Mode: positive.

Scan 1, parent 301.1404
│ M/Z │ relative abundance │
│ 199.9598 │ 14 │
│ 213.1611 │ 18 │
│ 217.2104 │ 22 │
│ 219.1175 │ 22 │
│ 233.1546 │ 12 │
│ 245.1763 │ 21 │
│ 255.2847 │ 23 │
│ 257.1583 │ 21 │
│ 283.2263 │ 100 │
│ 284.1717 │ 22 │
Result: Composition C16H22NaO4+; not identified further. This ion alone may not settle the call. Some main peaks are unassigned, so the spectrum may be mixed. Observed at 392 s.

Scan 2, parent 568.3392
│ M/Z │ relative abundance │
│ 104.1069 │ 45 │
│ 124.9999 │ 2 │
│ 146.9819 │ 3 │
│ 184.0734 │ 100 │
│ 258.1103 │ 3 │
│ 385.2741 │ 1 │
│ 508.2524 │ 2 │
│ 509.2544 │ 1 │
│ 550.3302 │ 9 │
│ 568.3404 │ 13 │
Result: Likely the lipid LPC 22:6 (C30H50NO7P, [M+H]+). (p = 0.83). Observed at 397 s.
Peaks:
  104.1069: C5H14NO+
  184.0734: C5H15NO4P+
  550.3302: C30H49NO6P+ (loss of H2O)
  568.3404: C30H51NO7P+ (precursor)

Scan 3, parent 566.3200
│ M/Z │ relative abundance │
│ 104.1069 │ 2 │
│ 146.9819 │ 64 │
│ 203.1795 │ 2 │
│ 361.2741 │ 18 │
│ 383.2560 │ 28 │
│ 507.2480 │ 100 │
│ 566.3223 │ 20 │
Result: Likely the lipid LPC 20:4 (C28H50NO7P, [M+Na]+). (p = 0.89). Observed at 397 s.
Peaks:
  146.9819: C2H5NaO4P+
  361.2741: C23H37O3+
  507.2480: C25H41NaO7P+ (loss of C3H9N)
  566.3223: C28H50NNaO7P+ (precursor)

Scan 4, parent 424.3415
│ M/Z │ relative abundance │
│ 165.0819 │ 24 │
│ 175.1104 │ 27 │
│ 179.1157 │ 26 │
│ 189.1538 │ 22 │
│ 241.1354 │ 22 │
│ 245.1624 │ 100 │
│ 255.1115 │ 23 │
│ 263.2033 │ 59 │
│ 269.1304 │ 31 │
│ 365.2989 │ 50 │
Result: Tentative composition C25H46NO4+. Observed at 399 s.

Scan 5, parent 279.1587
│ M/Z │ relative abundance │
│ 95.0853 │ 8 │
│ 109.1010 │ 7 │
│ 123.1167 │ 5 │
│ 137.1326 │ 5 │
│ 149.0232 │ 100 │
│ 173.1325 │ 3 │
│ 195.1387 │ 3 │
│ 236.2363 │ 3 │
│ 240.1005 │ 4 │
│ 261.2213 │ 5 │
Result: [M+H]+ of C16H22O4; a weak lead is Dibutyl phthalate, CCCCOC(=O)c1ccccc1C(=O)OCCCC or something close to it. Class: Benzene and substituted derivatives. (p = 0.50). Observed at 400 s.
Ranked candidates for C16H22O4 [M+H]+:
  Dibutyl phthalate, CCCCOC(=O)c1ccccc1C(=O)OCCCC 0.50
  Diisobutyl phthalate, CC(C)COC(=O)c1ccccc1C(=O)OCC(C)C 0.07
  MEHP, CCCCC(CC)COC(=O)c1ccccc1C(=O)O 0.05
  none of these 0.38
Peaks:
  95.0853: C7H11+
  109.1010: C8H13+
  123.1167: C9H15+
  137.1326: C10H17+
  149.0232: C8H5O3+

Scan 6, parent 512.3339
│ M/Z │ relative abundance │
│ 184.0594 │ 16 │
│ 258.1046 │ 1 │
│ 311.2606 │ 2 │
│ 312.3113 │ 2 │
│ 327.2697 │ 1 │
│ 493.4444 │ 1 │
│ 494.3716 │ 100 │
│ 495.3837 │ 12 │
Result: Tentative composition C24H51NO8P+. A better scan would help confirm this. Some main peaks are unassigned, so the spectrum may be mixed. Observed at 406 s.

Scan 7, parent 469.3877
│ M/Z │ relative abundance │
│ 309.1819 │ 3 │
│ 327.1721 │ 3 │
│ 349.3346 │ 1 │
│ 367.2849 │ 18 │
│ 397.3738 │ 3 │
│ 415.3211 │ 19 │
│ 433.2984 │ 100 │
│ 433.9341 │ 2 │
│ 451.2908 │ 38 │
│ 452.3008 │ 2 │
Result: Tentative composition C28H53O5+. A better scan would help confirm this. Some main peaks are unassigned, so the spectrum may be mixed. Observed at 407 s.

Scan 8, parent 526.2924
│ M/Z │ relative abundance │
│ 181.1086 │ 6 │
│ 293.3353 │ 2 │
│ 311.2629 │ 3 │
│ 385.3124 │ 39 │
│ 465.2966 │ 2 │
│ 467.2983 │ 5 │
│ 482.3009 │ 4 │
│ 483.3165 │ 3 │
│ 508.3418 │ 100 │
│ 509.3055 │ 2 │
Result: Composition C27H45NO7P+; not identified further. A better scan would help confirm this. Observed at 409 s.

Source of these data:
Species: Homo sapiens
MS platform: LTQ Velos ETD
Study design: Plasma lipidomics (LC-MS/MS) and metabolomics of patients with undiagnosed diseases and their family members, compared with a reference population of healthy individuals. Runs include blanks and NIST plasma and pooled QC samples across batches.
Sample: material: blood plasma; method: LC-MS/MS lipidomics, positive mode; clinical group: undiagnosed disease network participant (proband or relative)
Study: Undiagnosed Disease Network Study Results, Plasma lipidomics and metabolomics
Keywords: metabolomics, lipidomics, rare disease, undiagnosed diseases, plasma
